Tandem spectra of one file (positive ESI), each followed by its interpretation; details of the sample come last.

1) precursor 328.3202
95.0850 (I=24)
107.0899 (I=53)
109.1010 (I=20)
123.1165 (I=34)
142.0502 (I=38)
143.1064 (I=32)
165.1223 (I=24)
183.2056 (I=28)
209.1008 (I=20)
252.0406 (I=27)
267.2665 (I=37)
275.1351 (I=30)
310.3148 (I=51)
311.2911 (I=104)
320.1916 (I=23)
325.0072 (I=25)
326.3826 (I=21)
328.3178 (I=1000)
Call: Ion formula C20H42NO2+; adduct and structure open. It comes off at 594 s.

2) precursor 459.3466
83.0888 (I=78)
95.0855 (I=82) [C7H11+]
123.1148 (I=96)
137.0965 (I=60) [C9H13O+]
162.0210 (I=208)
165.0911 (I=753) [C10H13O2+]
166.0946 (I=158)
177.0923 (I=72)
191.1042 (I=64)
205.1209 (I=107) [C13H17O2+]
395.3327 (I=66)
413.3438 (I=69)
441.3344 (I=501) [C29H45O3+ (loss of H2O)]
442.3351 (I=91)
444.3559 (I=93)
457.3481 (I=368)
457.4083 (I=115)
459.3471 (I=1000) [C29H47O4+ (precursor)]
Call: Tentative composition C29H47O4+. Likely class: Prenol lipids. (p = 0.84). It comes off at 585 s.

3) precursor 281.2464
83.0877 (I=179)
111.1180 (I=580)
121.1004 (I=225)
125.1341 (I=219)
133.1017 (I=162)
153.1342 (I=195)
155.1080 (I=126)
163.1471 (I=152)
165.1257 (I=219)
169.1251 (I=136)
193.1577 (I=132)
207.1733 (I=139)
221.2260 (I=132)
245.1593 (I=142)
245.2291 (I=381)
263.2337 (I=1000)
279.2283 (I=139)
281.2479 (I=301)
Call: Ion formula C18H33O2+; adduct and structure open. It comes off at 589 s.

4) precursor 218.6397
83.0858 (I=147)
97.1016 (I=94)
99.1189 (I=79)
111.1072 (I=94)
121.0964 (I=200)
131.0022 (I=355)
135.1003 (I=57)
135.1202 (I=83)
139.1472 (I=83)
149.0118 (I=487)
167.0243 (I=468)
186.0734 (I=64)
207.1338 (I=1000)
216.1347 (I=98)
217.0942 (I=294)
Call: No formula scored well. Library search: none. It comes off at 580 s.

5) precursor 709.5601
353.2653 (I=1000) [C21H37O4+]
354.2694 (I=212)
363.2666 (I=52) [C26H35O+]
363.7677 (I=27)
376.2685 (I=20)
379.2803 (I=797) [C23H39O4+]
380.2843 (I=169)
381.2892 (I=27)
528.4062 (I=45)
528.9066 (I=25)
541.4177 (I=27)
541.9187 (I=22)
Call: Tentative composition C42H77O8+. Another ion of the same compound would help confirm this. (p = 0.55). It comes off at 577 s.

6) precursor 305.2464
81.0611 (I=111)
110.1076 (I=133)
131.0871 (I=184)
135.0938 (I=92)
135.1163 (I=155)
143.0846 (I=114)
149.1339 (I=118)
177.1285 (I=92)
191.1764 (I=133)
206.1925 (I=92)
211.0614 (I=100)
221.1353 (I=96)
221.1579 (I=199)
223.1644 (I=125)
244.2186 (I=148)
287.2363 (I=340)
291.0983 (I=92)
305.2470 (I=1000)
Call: Ion formula C20H33O2+; adduct and structure open. It comes off at 583 s.

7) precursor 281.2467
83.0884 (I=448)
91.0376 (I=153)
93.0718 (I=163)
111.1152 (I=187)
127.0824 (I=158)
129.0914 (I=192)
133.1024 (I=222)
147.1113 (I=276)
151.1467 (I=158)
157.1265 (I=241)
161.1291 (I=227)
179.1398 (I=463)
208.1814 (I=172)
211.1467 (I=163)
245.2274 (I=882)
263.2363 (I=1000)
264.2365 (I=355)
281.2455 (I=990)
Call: Ion formula C18H33O2+; adduct and structure open. Much of the strong signal is not assigned to this ion. It comes off at 585 s.

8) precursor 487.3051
121.1016 (I=64) [C9H13+]
123.1200 (I=50)
135.1168 (I=46) [C10H15+]
154.0610 (I=48)
169.0862 (I=73) [C9H13O3+]
197.0802 (I=1000) [C10H13O4+]
198.0844 (I=104)
211.0951 (I=90) [C11H15O4+]
223.0961 (I=68) [C12H15O4+]
235.0920 (I=59)
237.1113 (I=181) [C13H17O4+]
263.1254 (I=118) [C15H19O4+]
291.2328 (I=121) [C19H31O2+]
451.2896 (I=45)
469.2960 (I=167) [C29H41O5+ (loss of H2O)]
470.2866 (I=77)
485.3389 (I=168)
487.3065 (I=488) [C29H43O6+ (precursor)]
Call: Tentative composition C29H43O6+. (p = 0.85). It comes off at 573 s.

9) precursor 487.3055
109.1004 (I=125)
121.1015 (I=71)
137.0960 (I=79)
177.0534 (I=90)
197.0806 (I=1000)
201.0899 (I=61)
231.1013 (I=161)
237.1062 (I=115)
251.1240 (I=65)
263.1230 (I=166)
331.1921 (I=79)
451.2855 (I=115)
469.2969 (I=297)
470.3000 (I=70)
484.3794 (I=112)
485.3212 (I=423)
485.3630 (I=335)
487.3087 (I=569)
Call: Neutral losses: H2O to 469.2969, 2 H2O to 451.2855. Fragments with one fitting formula: 121.1015 C9H13+, 109.1004 C8H13+. No formula scored well. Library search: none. It comes off at 575 s.

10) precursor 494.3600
95.0890 (I=62)
109.1002 (I=54) [C8H13+]
155.0119 (I=109)
206.1659 (I=51)
229.0452 (I=75)
251.1985 (I=59) [C16H27O2+]
322.3465 (I=371) [C22H44N+]
323.3459 (I=95)
324.3611 (I=71) [C22H46N+]
340.3568 (I=185) [C22H46NO+]
362.2707 (I=45)
423.2839 (I=53) [C21H44O6P+ (loss of C4H9N)]
475.3742 (I=61)
476.3440 (I=47)
478.3649 (I=47)
491.3765 (I=76)
492.3740 (I=59)
494.3599 (I=1000) [C25H53NO6P+ (precursor)]
Call: A weak lead: LPE O-20:1, C25H52NO6P, [M+H]+. (p = 0.58). It comes off at 568 s.

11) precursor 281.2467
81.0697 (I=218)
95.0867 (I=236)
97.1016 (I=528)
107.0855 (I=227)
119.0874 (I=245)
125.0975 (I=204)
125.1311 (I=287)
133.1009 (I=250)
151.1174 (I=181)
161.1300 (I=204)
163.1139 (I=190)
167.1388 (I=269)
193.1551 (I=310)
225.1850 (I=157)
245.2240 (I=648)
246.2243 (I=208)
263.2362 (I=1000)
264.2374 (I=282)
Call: Neutral losses: H2O to 263.2362, C4H8 to 225.1850. Ranked ion formulas (unconfirmed): C18H33O2+ (54% of fragment height). Under C18H33O2+: fragments: 263.2362 C18H31O+, 245.2240 C18H29+, 225.1850 C14H25O2+, 133.1009 C10H13+, 125.1311 C9H17+, 107.0855 C8H11+, 97.1016 C7H13+, 81.0697 C6H9+. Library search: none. It comes off at 591 s.

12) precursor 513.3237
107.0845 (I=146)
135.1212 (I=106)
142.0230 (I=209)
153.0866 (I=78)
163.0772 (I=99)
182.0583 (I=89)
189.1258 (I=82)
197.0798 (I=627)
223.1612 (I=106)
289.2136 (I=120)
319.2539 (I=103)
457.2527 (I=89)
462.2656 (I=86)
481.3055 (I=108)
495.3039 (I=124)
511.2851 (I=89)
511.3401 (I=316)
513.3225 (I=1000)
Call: No formula scored well. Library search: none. It comes off at 599 s.

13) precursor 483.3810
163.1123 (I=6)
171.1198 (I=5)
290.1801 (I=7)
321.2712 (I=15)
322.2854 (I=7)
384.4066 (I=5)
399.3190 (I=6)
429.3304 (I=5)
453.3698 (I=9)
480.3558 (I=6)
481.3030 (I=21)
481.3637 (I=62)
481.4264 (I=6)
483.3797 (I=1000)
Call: Tentative composition C30H52NaO3+. This scan alone may not settle the call. It comes off at 590 s.

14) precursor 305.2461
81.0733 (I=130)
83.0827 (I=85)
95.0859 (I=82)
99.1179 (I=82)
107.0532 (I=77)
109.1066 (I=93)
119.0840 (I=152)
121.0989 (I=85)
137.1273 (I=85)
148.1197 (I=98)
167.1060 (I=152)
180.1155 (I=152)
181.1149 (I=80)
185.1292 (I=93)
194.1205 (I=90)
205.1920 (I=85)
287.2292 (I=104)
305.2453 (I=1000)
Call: Ion formula C20H33O2+; adduct and structure open. It comes off at 580 s.

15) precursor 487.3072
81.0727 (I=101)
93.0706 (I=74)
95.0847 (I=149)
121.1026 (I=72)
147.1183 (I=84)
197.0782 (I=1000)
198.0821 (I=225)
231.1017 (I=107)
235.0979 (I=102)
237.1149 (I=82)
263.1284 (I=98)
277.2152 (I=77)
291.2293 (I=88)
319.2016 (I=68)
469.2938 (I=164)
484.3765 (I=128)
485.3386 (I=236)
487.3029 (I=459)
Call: Tentative composition C29H43O6+. This scan alone may not settle the call. Much of the strong signal is not assigned to this ion. It comes off at 574 s.

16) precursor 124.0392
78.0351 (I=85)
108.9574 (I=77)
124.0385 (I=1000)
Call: Tentative composition C6H6NO2+. This scan alone may not settle the call. It comes off at 591 s.

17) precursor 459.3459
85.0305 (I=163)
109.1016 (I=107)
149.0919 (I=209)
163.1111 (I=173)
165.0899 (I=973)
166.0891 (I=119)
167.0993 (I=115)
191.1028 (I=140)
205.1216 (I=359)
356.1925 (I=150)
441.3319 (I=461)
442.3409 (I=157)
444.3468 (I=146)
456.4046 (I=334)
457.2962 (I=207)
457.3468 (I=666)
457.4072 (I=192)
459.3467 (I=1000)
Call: Ion formula C29H47O4+; adduct and structure open. It comes off at 587 s.

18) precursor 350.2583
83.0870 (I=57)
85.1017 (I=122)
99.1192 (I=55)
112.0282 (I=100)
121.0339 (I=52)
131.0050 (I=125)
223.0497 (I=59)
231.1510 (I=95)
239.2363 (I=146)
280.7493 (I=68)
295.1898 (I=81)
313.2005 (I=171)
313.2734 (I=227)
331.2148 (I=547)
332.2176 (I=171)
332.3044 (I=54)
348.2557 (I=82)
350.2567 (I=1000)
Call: Fragments with one fitting formula: 85.1017 C6H13+. No formula scored well. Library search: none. It comes off at 571 s.

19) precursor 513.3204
98.9856 (I=65)
143.0846 (I=51) [C11H11+]
189.1214 (I=54)
197.0800 (I=445) [C10H13O4+]
219.1023 (I=66) [C13H15O3+]
223.1732 (I=48)
234.0870 (I=244)
235.0942 (I=54)
237.1109 (I=61) [C13H17O4+]
318.2041 (I=56)
339.2787 (I=51)
369.3418 (I=49)
376.2692 (I=115)
495.3129 (I=84)
497.3475 (I=70)
510.4392 (I=63)
511.3306 (I=223)
513.3206 (I=1000) [C29H46NaO6+ (precursor)]
Call: Tentative composition C29H46NaO6+. This scan alone may not settle the call. (p = 0.66). It comes off at 596 s.

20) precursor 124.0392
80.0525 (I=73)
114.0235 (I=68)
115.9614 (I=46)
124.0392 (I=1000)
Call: Tentative composition C6H6NO2+. It comes off at 598 s.

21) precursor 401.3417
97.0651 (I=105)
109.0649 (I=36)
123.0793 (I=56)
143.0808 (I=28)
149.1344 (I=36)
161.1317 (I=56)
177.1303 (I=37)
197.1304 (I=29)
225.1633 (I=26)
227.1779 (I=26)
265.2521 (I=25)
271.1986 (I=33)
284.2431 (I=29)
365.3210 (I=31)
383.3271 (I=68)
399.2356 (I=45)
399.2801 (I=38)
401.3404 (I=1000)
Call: Tentative composition C27H45O2+. It comes off at 584 s.

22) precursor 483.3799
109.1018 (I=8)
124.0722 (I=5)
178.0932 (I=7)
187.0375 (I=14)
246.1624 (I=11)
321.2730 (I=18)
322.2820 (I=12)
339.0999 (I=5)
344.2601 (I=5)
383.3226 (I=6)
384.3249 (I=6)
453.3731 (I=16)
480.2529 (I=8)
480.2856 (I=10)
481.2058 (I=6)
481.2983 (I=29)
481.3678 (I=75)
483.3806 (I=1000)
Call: Tentative composition C30H52NaO3+. This scan alone may not settle the call. It comes off at 591 s.

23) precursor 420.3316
171.1367 (I=1000) [C10H19O2+]
172.1412 (I=106)
403.3036 (I=40)
Call: [M+NH4]+ of C22H42O6; probably Triethylene glycol bis(2-ethylhexanoate), CCCCC(CC)C(=O)OCCOCCOCCOC(=O)C(CC)CCCC or a near isomer. This scan alone may not settle the call. (p = 0.70). It comes off at 595 s.
Structure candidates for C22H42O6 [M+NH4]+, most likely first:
Triethylene glycol bis(2-ethylhexanoate), CCCCC(CC)C(=O)OCCOCCOCCOC(=O)C(CC)CCCC 0.33
something else 0.67

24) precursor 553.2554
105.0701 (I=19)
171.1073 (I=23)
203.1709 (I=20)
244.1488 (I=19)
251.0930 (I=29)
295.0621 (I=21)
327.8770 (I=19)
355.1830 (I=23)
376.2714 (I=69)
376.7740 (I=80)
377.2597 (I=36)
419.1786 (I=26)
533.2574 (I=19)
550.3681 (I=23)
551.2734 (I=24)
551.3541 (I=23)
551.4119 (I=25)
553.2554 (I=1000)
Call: Fragments with one fitting formula: 105.0701 C8H9+. No formula scored well. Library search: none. It comes off at 598 s.

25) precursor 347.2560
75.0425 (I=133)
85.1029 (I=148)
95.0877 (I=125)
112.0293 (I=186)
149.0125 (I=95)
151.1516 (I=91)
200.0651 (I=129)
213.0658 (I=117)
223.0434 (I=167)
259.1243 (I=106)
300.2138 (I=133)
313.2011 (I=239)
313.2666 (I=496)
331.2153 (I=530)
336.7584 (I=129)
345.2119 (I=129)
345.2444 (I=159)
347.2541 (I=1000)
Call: Tentative composition C22H35O3+. This scan alone may not settle the call. Much of the strong signal is not assigned to this ion. It comes off at 570 s.

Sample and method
Sample origin: Mus musculus
Mass spectrometer: maXis
Preparation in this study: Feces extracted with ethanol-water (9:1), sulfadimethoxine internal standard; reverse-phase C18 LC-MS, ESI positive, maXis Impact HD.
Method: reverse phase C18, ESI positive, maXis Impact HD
Treatment: high-fat diet
Health: FVB, NASH driven HCC, no IgA
Genotype: Iga knockout
Strain: FVB
Extract: ethanol-water (9:1)
Time: 5 months
Antibiotics: none
Material: feces
Study: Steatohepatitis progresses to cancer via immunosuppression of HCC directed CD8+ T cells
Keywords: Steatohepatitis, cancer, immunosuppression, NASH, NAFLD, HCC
